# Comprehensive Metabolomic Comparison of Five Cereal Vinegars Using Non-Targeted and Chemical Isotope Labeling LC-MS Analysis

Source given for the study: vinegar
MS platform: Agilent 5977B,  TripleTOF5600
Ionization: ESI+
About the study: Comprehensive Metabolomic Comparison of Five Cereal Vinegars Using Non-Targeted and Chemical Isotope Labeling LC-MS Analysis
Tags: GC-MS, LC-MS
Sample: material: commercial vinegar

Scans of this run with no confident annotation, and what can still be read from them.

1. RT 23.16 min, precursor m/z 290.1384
77.042:172 103.054:578[C8H7+] 111.041:103 128.068:304 131.051:145 133.995:28 141.072:87 156.079:373 158.053:92 183.066:132[C9H11O4+] 184.072:169[C9H12O4+•] 188.067:999 202.088:393[C12H12NO2+] 244.134:735[C15H18NO2+] 272.152:81 290.140:42[C16H20NO4+ precursor]
Interpretation: C16H20NO4+; most likely C16H19NO4 as [M+H]+. No structure assigned.

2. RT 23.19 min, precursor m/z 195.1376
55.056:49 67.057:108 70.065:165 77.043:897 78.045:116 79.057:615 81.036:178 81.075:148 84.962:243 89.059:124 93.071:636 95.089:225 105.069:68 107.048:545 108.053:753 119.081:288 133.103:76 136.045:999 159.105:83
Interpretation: Low-mass fragments fit 93.071 C7H9+, 89.059 C4H9O2+. Formula: undetermined. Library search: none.

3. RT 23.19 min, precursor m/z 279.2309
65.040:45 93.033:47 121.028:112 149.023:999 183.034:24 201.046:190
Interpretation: Tentative composition C18H31O2+. This spectrum alone may not be enough to confirm it. Much of the strong signal is not assigned to this ion.

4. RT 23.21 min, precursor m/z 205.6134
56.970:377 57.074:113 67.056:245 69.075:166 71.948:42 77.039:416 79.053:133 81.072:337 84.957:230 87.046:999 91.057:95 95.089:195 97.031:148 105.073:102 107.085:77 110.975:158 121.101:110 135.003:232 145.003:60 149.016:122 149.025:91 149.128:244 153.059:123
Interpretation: Formula: undetermined. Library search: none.

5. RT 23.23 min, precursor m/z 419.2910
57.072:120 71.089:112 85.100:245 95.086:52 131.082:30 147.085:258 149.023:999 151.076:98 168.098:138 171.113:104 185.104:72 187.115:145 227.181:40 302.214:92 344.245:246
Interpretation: Low-mass fragments fit 95.086 C7H11+, 85.100 C6H13+. Ranked ion formulas (unconfirmed): C24H39N2O4+ (66% of fragment height). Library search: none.

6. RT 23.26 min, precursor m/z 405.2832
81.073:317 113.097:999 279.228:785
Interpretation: Tentative composition C21H41O7+.

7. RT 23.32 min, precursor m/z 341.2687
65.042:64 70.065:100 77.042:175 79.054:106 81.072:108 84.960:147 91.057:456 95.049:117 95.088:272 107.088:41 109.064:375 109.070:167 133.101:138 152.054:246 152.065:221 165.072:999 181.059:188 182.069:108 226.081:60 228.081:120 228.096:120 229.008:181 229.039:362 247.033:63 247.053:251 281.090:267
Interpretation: Low-mass fragments fit 133.101 C10H13+, 79.054 C6H7+, 70.065 C4H8N+. Formula: undetermined. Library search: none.

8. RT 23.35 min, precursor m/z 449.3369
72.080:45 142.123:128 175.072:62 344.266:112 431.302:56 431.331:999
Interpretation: Tentative composition C26H45N2O4+.

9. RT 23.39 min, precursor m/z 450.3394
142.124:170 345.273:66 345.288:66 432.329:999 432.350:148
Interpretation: Precursor loses H2O to 432.329. Ranked ion formulas (unconfirmed): C27H48NO2S+ (72% of fragment height). The first would be C27H47NO2S as [M+H]+. If C27H48NO2S+: peaks explained: 432.329 C27H46NOS+, 142.124 C8H16NO+. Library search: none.

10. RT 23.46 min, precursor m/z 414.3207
58.067:69 59.076:23 118.086:999[C5H12NO2+]
Interpretation: C23H44NO5+; most likely C23H43NO5 as [M+H]+. No structure assigned.
Possible structures for C23H43NO5 [M+H]+ (probability): 18-[[(1S)-1-carboxybutyl]amino]-18-oxooctadecanoic acid, CCCC(NC(=O)CCCCCCCCCCCCCCCCC(=O)O)C(=O)O, p=0.15; CC(C)C(NC(=O)CCCCCCCCCCCCCCCCC(=O)O)C(=O)O (in silico), p=0.03; other, p=0.82

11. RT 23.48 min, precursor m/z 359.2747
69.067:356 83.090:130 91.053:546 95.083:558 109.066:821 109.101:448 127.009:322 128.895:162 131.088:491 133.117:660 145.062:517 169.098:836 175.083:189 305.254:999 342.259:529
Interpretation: Low-mass fragments fit 109.101 C8H13+, 109.066 C7H9O+. Formula: undetermined. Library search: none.

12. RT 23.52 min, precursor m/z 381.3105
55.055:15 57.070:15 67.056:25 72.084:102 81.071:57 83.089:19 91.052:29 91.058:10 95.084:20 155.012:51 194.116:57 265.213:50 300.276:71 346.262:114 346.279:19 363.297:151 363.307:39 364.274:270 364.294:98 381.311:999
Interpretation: Low-mass fragments fit 81.071 C6H9+, 57.070 C4H9+, 55.055 C4H7+. Formula: undetermined. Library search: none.

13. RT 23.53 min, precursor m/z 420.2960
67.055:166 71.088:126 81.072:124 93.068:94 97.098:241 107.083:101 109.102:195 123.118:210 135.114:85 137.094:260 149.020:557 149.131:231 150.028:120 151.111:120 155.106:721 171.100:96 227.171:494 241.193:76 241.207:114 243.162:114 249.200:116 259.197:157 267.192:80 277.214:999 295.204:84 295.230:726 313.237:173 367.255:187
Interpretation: Low-mass fragments fit 123.118 C9H15+, 109.102 C8H13+, 67.055 C5H7+. Formula: undetermined. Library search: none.

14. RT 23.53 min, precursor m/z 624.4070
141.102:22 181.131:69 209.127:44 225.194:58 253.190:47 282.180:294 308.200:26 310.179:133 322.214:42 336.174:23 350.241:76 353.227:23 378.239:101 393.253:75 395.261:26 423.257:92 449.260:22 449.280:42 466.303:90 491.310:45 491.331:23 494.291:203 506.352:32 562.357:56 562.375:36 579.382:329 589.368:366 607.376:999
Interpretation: Tentative composition C30H54N7O7+. Another ion of the same compound would help confirm this.

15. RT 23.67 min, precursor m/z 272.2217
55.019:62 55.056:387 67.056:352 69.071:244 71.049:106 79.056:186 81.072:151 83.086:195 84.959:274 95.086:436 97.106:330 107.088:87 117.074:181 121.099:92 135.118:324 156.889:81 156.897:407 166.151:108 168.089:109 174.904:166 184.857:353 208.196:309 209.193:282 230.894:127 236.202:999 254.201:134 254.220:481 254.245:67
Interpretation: C15H30NO3+; most likely C15H29NO3 as [M+H]+. No structure assigned. Much of the strong signal is not assigned to this ion.
